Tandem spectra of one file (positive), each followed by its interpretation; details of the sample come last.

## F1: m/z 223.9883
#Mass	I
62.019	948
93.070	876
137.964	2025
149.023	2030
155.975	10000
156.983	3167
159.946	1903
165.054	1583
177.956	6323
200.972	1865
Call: Likely inorganic or metal-containing ion. (p = 0.80). It comes off at 6.0 min.

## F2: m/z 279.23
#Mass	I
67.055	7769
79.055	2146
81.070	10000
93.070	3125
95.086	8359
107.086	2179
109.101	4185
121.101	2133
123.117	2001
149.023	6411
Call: Fragments with one fitting formula: 123.117 C9H15+, 79.055 C6H7+, 67.055 C5H7+. Formula: undetermined. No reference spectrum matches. It comes off at 6.1 min.

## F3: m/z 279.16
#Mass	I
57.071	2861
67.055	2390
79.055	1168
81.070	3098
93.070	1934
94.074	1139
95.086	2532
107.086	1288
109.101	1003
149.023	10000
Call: Fragments with one fitting formula: 109.101 C8H13+, 107.086 C8H11+, 95.086 C7H11+, 93.070 C7H9+, 81.070 C6H9+, 79.055 C6H7+, 67.055 C5H7+. Formula: undetermined. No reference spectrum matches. It comes off at 6.0 min.

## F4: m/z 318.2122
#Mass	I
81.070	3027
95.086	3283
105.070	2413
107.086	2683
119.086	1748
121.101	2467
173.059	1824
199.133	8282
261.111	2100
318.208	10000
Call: Ion formula probably C18H30NaO3+. What was isolated is the M+1 isotope of that ion. (p = 0.55). It comes off at 6.0 min.

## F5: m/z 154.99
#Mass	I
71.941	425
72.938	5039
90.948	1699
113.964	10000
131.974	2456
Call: Likely inorganic or metal-containing ion. (p = 0.80). It comes off at 6.1 min.

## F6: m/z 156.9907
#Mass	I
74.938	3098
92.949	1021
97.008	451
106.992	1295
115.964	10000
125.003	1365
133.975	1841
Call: Likely inorganic or metal-containing ion. This scan alone may not settle the call. (p = 0.78). It comes off at 6.0 min.

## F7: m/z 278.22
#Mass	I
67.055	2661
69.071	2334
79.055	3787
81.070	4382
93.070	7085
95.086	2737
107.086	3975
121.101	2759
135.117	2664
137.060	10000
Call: Ion formula probably C18H29O2+. What was isolated is the M+1 isotope of that ion. (p = 0.87). It comes off at 6.1 min.

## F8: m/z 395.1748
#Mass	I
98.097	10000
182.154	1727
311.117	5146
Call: Fragments with one fitting formula: 98.097 C6H12N+. Formula: undetermined. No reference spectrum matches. It comes off at 6.0 min.

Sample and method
Organism or sample type: Euphorbiaceae
MS platform: Q-Exactive Plus
Study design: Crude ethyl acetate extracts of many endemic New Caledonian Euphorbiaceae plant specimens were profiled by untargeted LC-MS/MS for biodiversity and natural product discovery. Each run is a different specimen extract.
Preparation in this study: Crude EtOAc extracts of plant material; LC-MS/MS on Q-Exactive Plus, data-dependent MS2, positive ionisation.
Method: Q-Exactive Plus, ddMS2, positive mode
Setting: New Caledonia
Material: plant crude extract
Extract: ethyl acetate
Title: New Caledonian Euphorbiaceae part2
